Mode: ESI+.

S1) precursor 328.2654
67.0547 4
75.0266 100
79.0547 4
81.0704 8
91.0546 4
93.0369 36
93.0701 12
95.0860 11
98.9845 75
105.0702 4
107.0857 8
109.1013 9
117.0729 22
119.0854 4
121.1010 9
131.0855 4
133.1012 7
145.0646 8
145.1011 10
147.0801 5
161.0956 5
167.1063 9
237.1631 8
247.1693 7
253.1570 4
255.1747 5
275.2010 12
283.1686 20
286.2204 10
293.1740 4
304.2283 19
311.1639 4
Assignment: Mass differences fit C3H6 to 286.2204. By mass alone: 145.1011 C11H13+, 133.1012 C10H13+, 121.1010 C9H13+, 109.1013 C8H13+, 107.0857 C8H11+, 95.0860 C7H11+, 93.0701 C7H9+, 81.0704 C6H9+. RT 514 s.

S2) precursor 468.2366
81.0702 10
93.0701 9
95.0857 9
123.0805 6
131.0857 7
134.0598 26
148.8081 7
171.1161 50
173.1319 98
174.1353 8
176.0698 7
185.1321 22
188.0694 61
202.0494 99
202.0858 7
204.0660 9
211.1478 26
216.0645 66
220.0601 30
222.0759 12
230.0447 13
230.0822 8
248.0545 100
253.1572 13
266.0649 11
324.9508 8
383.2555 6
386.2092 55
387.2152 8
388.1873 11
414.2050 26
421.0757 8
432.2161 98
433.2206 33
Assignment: Mass differences fit 2 H2O to 432.2161, 3 H2O to 414.2050. By mass alone: 173.1319 C13H17+, 171.1161 C13H15+, 131.0857 C10H11+, 123.0805 C8H11O+, 95.0857 C7H11+, 93.0701 C7H9+, 81.0702 C6H9+. RT 514 s.

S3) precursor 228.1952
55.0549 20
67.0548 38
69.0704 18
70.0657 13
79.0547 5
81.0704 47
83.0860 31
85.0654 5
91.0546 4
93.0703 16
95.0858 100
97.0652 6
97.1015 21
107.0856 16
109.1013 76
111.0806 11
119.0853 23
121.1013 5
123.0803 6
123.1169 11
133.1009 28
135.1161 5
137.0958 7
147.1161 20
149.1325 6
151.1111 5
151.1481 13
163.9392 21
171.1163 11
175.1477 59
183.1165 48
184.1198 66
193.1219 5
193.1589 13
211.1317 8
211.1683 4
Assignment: Tentatively 13-aminotridec-8-enoic acid, NCCCCC=CCCCCCCC(=O)O or a related isomer (C13H25NO2, [M+H]+). Class: Fatty Acyls. (p = 0.63). RT 519 s.
Fragment ions: 55.0549 C4H7+; 67.0548 C5H7+; 69.0704 C5H9+; 70.0657 C4H8N+; 79.0547 C6H7+; 81.0704 C6H9+; 83.0860 C6H11+; 85.0654 C5H9O+; 91.0546 C7H7+; 93.0703 C7H9+; 95.0858 C7H11+; 97.0652 C6H9O+; 97.1015 C7H13+; 107.0856 C8H11+; 109.1013 C8H13+; 111.0806 C7H11O+; 119.0853 C9H11+; 121.1013 C9H13+; 123.0803 C8H11O+; 123.1169 C9H15+; 133.1009 C10H13+; 135.1161 C10H15+; 147.1161 C11H15+; 149.1325 C11H17+; 151.1111 C10H15O+; 151.1481 C11H19+; 175.1477 C13H19+; 193.1589 C13H21O+; 211.1683 C13H23O2+
Chance of each structure for C13H25NO2 [M+H]+: 13-aminotridec-8-enoic acid, NCCCCC=CCCCCCCC(=O)O: 0.63; none of these: 0.37

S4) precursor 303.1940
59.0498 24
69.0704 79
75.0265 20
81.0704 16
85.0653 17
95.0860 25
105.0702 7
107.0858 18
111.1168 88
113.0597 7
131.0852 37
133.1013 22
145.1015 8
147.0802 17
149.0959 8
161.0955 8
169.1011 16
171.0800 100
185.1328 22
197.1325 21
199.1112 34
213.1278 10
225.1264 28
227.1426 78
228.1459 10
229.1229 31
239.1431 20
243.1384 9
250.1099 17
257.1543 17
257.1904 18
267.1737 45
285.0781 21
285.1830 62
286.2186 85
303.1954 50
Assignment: Likely formula C19H26O3 ([M+H]+, ion C19H27O3+). (p = 0.85). RT 519 s.
Fragment ions: 59.0498 C3H7O+; 69.0704 C5H9+; 81.0704 C6H9+; 85.0653 C5H9O+; 95.0860 C7H11+; 105.0702 C8H9+; 107.0858 C8H11+; 111.1168 C8H15+; 113.0597 C6H9O2+; 131.0852 C10H11+; 133.1013 C10H13+; 145.1015 C11H13+; 147.0802 C10H11O+; 149.0959 C10H13O+; 161.0955 C11H13O+; 169.1011 C13H13+; 171.0800 C12H11O+; 185.1328 C14H17+; 197.1325 C15H17+; 199.1112 C14H15O+; 213.1278 C15H17O+; 225.1264 C16H17O+; 227.1426 C16H19O+; 229.1229 C15H17O2+; 239.1431 C17H19O+; 243.1384 C16H19O2+; 257.1543 C17H21O2+; 257.1904 C18H25O+; 267.1737 C19H23O+; 303.1954 precursor

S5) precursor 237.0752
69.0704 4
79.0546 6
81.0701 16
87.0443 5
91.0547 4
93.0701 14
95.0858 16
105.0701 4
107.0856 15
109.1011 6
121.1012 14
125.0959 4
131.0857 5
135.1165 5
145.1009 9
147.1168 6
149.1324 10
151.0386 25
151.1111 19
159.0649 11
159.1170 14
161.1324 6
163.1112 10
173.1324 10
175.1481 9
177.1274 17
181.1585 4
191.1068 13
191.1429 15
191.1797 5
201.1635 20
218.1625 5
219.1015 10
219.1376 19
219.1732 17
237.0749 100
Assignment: Ion formula C12H13O5+; adduct and structure open. A better scan would help confirm this. RT 516 s.

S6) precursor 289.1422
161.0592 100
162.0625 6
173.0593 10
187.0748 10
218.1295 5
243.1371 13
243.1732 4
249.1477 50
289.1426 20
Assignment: [M+H]+ of C17H20O4; best candidate, uncertain: CC1(C(=O)O)CCCC2(C)c3ccc(O)cc3C(=O)CC12. Class: Prenol lipids. (p = 0.63). RT 517 s.
Fragment ions: 161.0592 C10H9O2+; 173.0593 C11H9O2+; 187.0748 C12H11O2+; 243.1371 C16H19O2+; 289.1426 precursor
Chance of each structure for C17H20O4 [M+H]+: CC1(C(=O)O)CCCC2(C)c3ccc(O)cc3C(=O)CC12: 0.63; CC1(C(=O)O)CCCC2(C)c3cc(O)ccc3C(=O)CC12 (in silico): 0.03; none of these: 0.34

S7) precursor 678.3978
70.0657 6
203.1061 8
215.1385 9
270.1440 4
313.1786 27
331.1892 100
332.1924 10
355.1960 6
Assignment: Tentatively 15-Hydroxy-7-oxodehydroabietic acid, CC(C)(O)c1ccc2c(c1)C(=O)CC1C(C)(C(=O)O)CCCC21C or a related isomer (C20H26O4, [2M+NH4]+). Class: Prenol lipids. Another ion of the same compound would help confirm this. (p = 0.65). RT 518 s.
Fragment ions: 70.0657 C4H8N+; 203.1061 C13H15O2+; 313.1786 C20H25O3+; 331.1892 C20H27O4+

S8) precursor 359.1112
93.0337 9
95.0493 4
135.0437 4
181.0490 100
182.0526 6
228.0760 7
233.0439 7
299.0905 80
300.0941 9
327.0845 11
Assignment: Likely formula C19H18O7 ([M+H]+, ion C19H19O7+). (p = 0.76). RT 519 s.
Fragment ions: 93.0337 C6H5O+; 95.0493 C6H7O+; 135.0437 C8H7O2+; 181.0490 C9H9O4+; 233.0439 C12H9O5+; 299.0905 C17H15O5+

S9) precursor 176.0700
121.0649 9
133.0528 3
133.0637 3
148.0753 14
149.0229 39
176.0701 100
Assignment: Ion formula C10H10NO2+; adduct and structure open. RT 519 s.

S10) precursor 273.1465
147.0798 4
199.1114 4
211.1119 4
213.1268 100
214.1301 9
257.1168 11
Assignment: Best ion formula, uncertain: C17H21O3+. A better scan would help confirm this. (p = 0.67). RT 515 s.
Fragment ions: 147.0798 C10H11O+; 199.1114 C14H15O+; 211.1119 C15H15O+; 213.1268 C15H17O+; 257.1168 C16H17O3+
Chance of each structure for C17H20O3 [M+H]+: CC1(C(=O)O)CCCC2(C)c3ccccc3C(=O)CC12: 0.24; CC12CCC3c4ccc(O)cc4CCC3C1CC(=O)O2: 0.03; none of these: 0.73

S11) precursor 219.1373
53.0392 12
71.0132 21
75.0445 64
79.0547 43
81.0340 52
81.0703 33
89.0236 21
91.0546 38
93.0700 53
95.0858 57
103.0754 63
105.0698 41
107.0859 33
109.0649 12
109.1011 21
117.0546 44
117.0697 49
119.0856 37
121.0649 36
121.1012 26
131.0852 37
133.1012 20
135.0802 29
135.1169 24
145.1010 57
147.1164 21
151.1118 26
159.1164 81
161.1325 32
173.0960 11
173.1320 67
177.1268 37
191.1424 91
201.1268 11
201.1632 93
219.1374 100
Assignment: Ion formula C14H19O2+; adduct and structure open. (p = 1.00). RT 518 s.
Fragment ions: 53.0392 C4H5+; 71.0132 C3H3O2+; 75.0445 C3H7O2+; 79.0547 C6H7+; 81.0340 C5H5O+; 81.0703 C6H9+; 91.0546 C7H7+; 93.0700 C7H9+; 95.0858 C7H11+; 103.0754 C5H11O2+; 105.0698 C8H9+; 107.0859 C8H11+; 109.0649 C7H9O+; 109.1011 C8H13+; 117.0697 C9H9+; 119.0856 C9H11+; 121.0649 C8H9O+; 121.1012 C9H13+; 131.0852 C10H11+; 133.1012 C10H13+; 135.0802 C9H11O+; 135.1169 C10H15+; 145.1010 C11H13+; 147.1164 C11H15+; 151.1118 C10H15O+; 159.1164 C12H15+; 161.1325 C12H17+; 173.0960 C12H13O+; 173.1320 C13H17+; 177.1268 C12H17O+; 191.1424 C13H19O+; 201.1268 C14H17O+; 219.1374 precursor

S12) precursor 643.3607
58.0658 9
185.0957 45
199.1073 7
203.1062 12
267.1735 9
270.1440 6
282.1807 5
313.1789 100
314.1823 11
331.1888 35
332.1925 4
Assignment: Best ion formula, uncertain: C40H51O7+. Another ion of the same compound would help confirm this. (p = 0.86). RT 519 s.
Fragment ions: 185.0957 C13H13O+; 203.1062 C13H15O2+; 267.1735 C19H23O+; 313.1789 C20H25O3+; 331.1888 C20H27O4+

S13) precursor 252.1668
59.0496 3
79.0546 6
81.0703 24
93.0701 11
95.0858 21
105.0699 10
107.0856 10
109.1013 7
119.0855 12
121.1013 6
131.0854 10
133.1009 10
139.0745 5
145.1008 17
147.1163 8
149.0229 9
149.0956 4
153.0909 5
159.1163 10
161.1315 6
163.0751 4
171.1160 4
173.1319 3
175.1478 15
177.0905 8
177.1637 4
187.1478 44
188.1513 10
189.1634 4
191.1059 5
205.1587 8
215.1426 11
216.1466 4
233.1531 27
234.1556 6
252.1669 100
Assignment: Best ion formula, uncertain: C15H23O3+. The selected precursor is its M+1 isotope peak. (p = 0.53). RT 520 s.

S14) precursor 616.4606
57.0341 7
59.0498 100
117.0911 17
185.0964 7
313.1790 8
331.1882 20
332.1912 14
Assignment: Likely PPG (10), CC(O)COC(C)COC(C)COC(C)COC(C)COC(C)COC(C)COC(C)COC(C)COC(C)CO (C30H62O11, [M+NH4]+). (p = 0.86). RT 520 s.
Fragment ions: 57.0341 C3H5O+; 59.0498 C3H7O+; 117.0911 C6H13O2+; 185.0964 C13H13O+; 313.1790 C20H25O3+
Chance of each structure for C30H62O11 [M+NH4]+: PPG (10), CC(O)COC(C)COC(C)COC(C)COC(C)COC(C)COC(C)COC(C)COC(C)COC(C)CO: 0.86; none of these: 0.14

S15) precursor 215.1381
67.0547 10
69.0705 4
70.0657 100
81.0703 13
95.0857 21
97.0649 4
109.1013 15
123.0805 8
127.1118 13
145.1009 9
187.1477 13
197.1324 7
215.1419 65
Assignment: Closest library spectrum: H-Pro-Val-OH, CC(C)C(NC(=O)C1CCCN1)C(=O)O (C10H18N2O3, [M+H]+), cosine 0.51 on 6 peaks; too weak to name it. Candidate ion formulas, none certain: C10H19N2O3+, score 0.88. The first would be C10H18N2O3 as [M+H]+. Assuming C10H19N2O3+: assigned ions: 127.1118 C8H15O+, 123.0805 C8H11O+, 109.1013 C8H13+, 97.0649 C6H9O+, 95.0857 C7H11+, 81.0703 C6H9+, 70.0657 C4H8N+, 69.0705 C5H9+, 67.0547 C5H7+. RT 515 s.

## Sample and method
Listed for the study as a whole: Bacteria, Fungi
Mass spectrometer: Q Exactive Plus
Material: building material coupon swab
Setting: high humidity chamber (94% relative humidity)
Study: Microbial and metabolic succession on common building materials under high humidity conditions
Tags: metabolomics, built environment
Accession: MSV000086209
